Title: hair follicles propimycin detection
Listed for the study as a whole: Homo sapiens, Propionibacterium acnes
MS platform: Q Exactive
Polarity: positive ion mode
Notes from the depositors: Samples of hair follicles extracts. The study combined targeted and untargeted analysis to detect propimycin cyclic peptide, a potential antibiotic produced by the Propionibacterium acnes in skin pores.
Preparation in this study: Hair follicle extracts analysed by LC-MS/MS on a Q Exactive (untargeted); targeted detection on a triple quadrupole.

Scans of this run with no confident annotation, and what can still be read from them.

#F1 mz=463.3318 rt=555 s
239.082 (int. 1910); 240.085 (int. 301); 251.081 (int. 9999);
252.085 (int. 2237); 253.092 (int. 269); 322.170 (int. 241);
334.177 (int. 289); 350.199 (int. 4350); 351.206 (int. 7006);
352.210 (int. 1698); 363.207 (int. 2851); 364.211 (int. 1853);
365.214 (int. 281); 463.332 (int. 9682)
Fragment formulas: 363.207 C23H27N2O2+, 351.206 C22H27N2O2+, 251.081 C15H11N2O2+, 239.082 C14H11N2O2+. [M+H]+ of C30H42N2O2; a weak lead is 1,4-bis(octylamino)anthracene-9,10-dione, CCCCCCCCNc1ccc(NCCCCCCCC)c2c1C(=O)c1ccccc1C2=O or something close to it.
Candidates for C30H42N2O2 [M+H]+, with the chance of each: 26% 1,4-bis(octylamino)anthracene-9,10-dione, CCCCCCCCNc1ccc(NCCCCCCCC)c2c1C(=O)c1ccccc1C2=O; 26% 1,4-bis(2-ethylhexylamino)anthracene-9,10-dione, CCCCC(CC)CNc1ccc(NCC(CC)CCCC)c2c1C(=O)c1ccccc1C2=O; 48% not listed

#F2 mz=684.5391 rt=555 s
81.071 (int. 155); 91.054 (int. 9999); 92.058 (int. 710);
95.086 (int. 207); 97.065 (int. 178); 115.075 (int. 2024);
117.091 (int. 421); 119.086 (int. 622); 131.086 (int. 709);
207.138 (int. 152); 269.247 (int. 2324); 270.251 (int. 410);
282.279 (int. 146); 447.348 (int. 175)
Low-mass fragments fit 131.086 C10H11+, 119.086 C9H11+, 91.054 C7H7+.

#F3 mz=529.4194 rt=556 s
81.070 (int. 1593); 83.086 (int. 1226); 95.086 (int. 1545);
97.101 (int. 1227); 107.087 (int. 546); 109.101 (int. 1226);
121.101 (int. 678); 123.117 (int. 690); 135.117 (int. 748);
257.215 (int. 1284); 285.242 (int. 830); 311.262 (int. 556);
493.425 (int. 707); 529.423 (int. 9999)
Peaks explained: 97.101 C7H13+, 95.086 C7H11+, 81.070 C6H9+. Best ion formula, uncertain: C32H58NaO4+.

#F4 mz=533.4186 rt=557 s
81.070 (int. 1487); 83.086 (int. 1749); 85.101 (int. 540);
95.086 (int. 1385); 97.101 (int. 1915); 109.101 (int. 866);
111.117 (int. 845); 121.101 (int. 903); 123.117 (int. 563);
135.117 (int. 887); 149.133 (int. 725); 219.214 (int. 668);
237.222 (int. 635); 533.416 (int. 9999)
Best ion formula, uncertain: C31H58NaO5+.

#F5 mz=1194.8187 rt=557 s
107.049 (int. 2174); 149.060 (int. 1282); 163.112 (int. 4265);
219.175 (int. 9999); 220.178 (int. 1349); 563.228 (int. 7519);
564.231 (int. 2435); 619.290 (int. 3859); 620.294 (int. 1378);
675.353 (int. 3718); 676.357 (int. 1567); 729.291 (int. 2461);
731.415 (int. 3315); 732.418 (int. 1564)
Assigned ions: 675.353 C40H51O9+, 219.175 C15H23O+, 163.112 C11H15O+. Likely Antioxidant 1010, CC(C)(C)c1cc(CCC(=O)OCC(COC(=O)CCc2cc(C(C)(C)C)c(O)c(C(C)(C)C)c2)(COC(=O)CCc2cc(C(C)(C)C)c(O)c(C(C)(C)C)c2)COC(=O)CCc2cc(C(C)(C)C)c(O)c(C(C)(C)C)c2)cc(C(C)(C)C)c1O (C73H108O12, [M+NH4]+).
Candidates for C73H108O12 [M+NH4]+, with the chance of each: 83% Antioxidant 1010, CC(C)(C)c1cc(CCC(=O)OCC(COC(=O)CCc2cc(C(C)(C)C)c(O)c(C(C)(C)C)c2)(COC(=O)CCc2cc(C(C)(C)C)c(O)c(C(C)(C)C)c2)COC(=O)CCc2cc(C(C)(C)C)c(O)c(C(C)(C)C)c2)cc(C(C)(C)C)c1O; 17% not listed

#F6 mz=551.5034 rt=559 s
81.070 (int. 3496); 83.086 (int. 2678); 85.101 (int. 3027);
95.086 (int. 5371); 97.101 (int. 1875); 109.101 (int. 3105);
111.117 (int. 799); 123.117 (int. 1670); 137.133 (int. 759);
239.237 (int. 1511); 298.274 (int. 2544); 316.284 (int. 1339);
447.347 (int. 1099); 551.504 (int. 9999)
Fragment formulas: 109.101 C8H13+, 95.086 C7H11+, 85.101 C6H13+, 81.070 C6H9+. Best ion formula, uncertain: C35H67O4+.

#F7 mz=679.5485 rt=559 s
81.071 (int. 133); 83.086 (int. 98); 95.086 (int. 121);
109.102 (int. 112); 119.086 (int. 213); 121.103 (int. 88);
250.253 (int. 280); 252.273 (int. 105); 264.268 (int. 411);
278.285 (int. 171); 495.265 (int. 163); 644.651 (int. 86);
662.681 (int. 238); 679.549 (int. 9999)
Low-mass fragments fit 119.086 C9H11+, 95.086 C7H11+, 81.071 C6H9+.

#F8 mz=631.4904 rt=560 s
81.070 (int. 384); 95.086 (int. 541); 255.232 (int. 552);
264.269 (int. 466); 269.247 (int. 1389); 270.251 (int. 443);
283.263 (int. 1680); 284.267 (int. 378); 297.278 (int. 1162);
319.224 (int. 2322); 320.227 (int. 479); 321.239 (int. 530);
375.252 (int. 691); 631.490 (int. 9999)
Fragment formulas: 319.224 C18H32NaO3+, 283.263 C18H35O2+, 269.247 C17H33O2+. Best ion formula, uncertain: C37H68NaO6+.

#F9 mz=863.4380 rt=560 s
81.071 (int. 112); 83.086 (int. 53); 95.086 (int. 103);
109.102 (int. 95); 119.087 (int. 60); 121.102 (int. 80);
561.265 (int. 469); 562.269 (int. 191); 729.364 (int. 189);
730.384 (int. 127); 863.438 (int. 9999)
Best ion formula, uncertain: C43H68NaO16+. A better scan would help confirm this.

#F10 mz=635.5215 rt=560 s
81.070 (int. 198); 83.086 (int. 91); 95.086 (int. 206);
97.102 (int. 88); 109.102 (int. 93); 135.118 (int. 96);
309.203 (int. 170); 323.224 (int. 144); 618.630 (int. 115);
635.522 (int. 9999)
Best ion formula, uncertain: C39H71O6+. This ion alone may not settle the call.

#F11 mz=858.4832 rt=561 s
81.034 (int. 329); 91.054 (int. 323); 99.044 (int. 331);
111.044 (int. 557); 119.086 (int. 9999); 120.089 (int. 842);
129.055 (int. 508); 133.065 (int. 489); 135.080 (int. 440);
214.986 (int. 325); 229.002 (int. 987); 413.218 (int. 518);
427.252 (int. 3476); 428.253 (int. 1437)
Best ion formula, uncertain: C43H72NO16+. This ion alone may not settle the call.

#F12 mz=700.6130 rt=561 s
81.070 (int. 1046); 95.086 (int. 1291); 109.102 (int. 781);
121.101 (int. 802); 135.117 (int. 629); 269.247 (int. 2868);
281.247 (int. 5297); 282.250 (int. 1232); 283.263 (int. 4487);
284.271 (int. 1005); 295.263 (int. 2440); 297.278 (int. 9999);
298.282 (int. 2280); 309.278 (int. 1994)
Low-mass fragments fit 95.086 C7H11+, 81.070 C6H9+. Tentative formulas, best first: C41H82NO7+ (score 0.15, explains 75%).

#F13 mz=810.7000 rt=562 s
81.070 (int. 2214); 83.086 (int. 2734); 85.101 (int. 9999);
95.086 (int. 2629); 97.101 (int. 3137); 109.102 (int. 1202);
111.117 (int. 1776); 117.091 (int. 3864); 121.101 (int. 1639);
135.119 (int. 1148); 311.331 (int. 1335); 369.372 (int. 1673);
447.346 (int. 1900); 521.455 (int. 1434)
Peaks explained: 117.091 C6H13O2+, 97.101 C7H13+, 85.101 C6H13+, 83.086 C6H11+. C45H96NO10+; most likely C45H92O10 as [M+NH4]+. No structure assigned.
Candidates for C45H92O10 [M+NH4]+, with the chance of each: 15% CCCCCCCCCCCCCCCCCCOCC(C)OCC(C)OCC(C)OCC(C)OCC(C)OCC(C)OCC(C)OCC(C)OCC(C)O (in silico); 8% CCCCCCCCCCCCCCCCCCOC(C)COC(C)COC(C)COC(C)COC(C)COC(C)COC(C)COC(C)COC(C)CO; 77% not listed

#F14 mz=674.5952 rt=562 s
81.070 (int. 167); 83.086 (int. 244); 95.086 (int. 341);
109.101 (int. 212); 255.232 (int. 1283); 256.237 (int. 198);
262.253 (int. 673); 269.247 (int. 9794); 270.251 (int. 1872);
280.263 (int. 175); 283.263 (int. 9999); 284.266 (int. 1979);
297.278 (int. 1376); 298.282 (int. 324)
Tentative formulas, best first: C39H80NO7+ (score 0.34, explains 77%).

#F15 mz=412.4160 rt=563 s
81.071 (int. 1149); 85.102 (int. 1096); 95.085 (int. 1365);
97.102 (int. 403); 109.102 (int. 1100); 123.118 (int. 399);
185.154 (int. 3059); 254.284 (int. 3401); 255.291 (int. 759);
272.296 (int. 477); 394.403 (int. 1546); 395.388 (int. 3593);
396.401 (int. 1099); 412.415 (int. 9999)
Mass differences fit NH3 to 395.388. C26H54NO2+; most likely C26H53NO2 as [M+H]+. No structure assigned. A better scan would help confirm this.

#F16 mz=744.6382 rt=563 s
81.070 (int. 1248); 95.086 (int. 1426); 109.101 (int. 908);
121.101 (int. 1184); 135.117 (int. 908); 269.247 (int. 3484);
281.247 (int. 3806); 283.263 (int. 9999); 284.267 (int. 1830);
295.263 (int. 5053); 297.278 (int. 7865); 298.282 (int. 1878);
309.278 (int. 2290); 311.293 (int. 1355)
Low-mass fragments fit 109.101 C8H13+, 95.086 C7H11+, 81.070 C6H9+.

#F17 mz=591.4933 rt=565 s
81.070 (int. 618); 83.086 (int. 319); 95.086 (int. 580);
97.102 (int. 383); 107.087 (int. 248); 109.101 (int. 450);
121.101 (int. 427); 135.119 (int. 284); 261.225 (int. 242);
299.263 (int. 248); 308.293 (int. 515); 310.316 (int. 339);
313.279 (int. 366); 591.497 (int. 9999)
Best ion formula, uncertain: C35H68NaO5+. This spectrum alone may not be enough to confirm it.

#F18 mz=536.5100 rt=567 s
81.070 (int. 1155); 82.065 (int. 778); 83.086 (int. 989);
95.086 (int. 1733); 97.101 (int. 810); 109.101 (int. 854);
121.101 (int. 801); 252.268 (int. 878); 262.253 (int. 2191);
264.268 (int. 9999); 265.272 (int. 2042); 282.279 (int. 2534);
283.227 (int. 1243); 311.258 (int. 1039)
Low-mass fragments fit 95.086 C7H11+, 83.086 C6H11+, 81.070 C6H9+.

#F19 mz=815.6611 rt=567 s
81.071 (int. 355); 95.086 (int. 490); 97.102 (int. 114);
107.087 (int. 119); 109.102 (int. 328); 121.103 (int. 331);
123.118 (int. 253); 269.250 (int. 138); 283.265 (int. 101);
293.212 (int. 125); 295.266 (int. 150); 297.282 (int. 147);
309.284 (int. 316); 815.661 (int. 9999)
Best ion formula, uncertain: C45H92NaO10+. This ion alone may not settle the call.

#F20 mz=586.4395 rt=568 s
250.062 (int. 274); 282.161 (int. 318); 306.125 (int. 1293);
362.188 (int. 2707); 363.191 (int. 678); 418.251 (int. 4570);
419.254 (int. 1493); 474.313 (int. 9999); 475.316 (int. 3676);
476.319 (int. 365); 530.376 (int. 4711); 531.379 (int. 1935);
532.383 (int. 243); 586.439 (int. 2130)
Mass differences fit C4H8 to 530.376. C36H61NO3P+; most likely C36H60NO3P as [M+H]+. No structure assigned.
Candidates for C36H60NO3P [M+H]+, with the chance of each: 11% CCCCN(CCCC)P(=O)(Oc1ccc(C(C)(C)C)cc1C(C)(C)C)Oc1ccc(C(C)(C)C)cc1C(C)(C)C (in silico); 3% CC(C)(C)c1cc(C(C)(C)C)c(OP(N)(=O)Oc2c(C(C)(C)C)cc(C(C)(C)C)cc2C(C)(C)C)c(C(C)(C)C)c1 (in silico); 86% not listed

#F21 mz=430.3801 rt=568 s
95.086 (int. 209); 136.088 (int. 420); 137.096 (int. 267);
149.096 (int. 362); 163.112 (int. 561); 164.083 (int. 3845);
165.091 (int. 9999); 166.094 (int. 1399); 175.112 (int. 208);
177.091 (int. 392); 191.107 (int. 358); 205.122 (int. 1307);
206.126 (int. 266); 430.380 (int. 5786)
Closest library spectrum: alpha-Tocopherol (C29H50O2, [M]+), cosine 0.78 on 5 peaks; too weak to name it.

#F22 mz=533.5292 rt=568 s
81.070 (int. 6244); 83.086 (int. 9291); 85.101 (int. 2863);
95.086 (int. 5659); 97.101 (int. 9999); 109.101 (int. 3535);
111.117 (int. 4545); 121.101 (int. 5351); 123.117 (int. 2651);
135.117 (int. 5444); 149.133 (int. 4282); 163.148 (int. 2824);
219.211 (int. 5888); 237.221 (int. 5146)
Assigned ions: 97.101 C7H13+, 83.086 C6H11+. C36H69O2+; most likely C36H68O2 as [M+H]+. No structure assigned.
Candidates for C36H68O2 [M+H]+, with the chance of each: 44% [(Z)-icos-8-enyl] (Z)-hexadec-6-enoate, CCCCCCCCCC=CCCCCC(=O)OCCCCCCCC=CCCCCCCCCCCC; 56% not listed

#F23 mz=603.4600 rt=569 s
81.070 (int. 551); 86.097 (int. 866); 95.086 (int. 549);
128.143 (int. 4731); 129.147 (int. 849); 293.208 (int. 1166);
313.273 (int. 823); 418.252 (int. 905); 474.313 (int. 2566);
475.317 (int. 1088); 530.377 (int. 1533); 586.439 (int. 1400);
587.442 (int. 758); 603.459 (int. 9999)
Low-mass fragments fit 128.143 C8H18N+, 86.097 C5H12N+, 81.070 C6H9+.

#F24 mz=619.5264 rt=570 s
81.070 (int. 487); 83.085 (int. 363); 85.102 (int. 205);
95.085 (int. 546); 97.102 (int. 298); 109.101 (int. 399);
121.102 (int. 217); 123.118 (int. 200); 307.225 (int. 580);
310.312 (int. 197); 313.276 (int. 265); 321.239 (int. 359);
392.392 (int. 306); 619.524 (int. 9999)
Low-mass fragments fit 109.101 C8H13+, 95.085 C7H11+, 81.070 C6H9+. Tentative formulas, best first: C34H71N2O7+ (score 0.41, explains 87%).

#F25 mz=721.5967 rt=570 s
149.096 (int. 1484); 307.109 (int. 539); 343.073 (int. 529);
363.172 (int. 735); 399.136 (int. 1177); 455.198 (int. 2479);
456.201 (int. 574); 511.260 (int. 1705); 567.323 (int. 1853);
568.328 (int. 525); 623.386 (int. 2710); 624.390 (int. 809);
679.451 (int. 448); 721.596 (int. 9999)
Best ion formula, uncertain: C42H82NaO7+. This ion alone may not settle the call.

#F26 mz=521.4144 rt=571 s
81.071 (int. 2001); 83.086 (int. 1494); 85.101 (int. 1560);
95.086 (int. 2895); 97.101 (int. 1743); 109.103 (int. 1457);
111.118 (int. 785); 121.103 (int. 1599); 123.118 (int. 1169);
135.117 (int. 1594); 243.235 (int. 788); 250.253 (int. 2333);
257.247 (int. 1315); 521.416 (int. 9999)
Low-mass fragments fit 97.101 C7H13+, 95.086 C7H11+, 81.071 C6H9+.

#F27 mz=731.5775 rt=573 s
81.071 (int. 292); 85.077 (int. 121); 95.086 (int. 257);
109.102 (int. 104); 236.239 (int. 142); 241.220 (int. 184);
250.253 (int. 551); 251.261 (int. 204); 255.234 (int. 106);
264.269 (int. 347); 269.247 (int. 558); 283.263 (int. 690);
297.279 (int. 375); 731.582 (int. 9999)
Low-mass fragments fit 95.086 C7H11+, 85.077 C4H9N2+, 81.071 C6H9+.

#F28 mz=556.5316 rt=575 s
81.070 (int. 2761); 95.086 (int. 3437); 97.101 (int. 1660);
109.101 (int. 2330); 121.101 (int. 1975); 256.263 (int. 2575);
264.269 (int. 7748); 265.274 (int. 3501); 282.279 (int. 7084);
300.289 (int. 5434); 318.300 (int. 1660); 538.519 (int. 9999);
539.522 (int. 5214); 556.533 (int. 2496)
Mass differences fit H2O to 538.519. Assigned ions: 538.519 C34H68NO3+, 282.279 C18H36NO+, 264.269 C18H34N+. C34H70NO4+; most likely C34H69NO4 as [M+H]+. No structure assigned. Class: Sphingolipids.

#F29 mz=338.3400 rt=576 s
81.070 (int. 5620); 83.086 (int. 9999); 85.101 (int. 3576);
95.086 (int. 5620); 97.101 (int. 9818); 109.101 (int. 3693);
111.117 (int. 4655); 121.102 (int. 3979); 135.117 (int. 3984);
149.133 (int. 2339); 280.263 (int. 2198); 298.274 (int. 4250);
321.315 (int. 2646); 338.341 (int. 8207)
Mass differences fit NH3 to 321.315. Fragment formulas: 97.101 C7H13+, 83.086 C6H11+, 81.070 C6H9+. C22H44NO+; most likely C22H43NO as [M+H]+. No structure assigned. Class: Fatty Acyls.
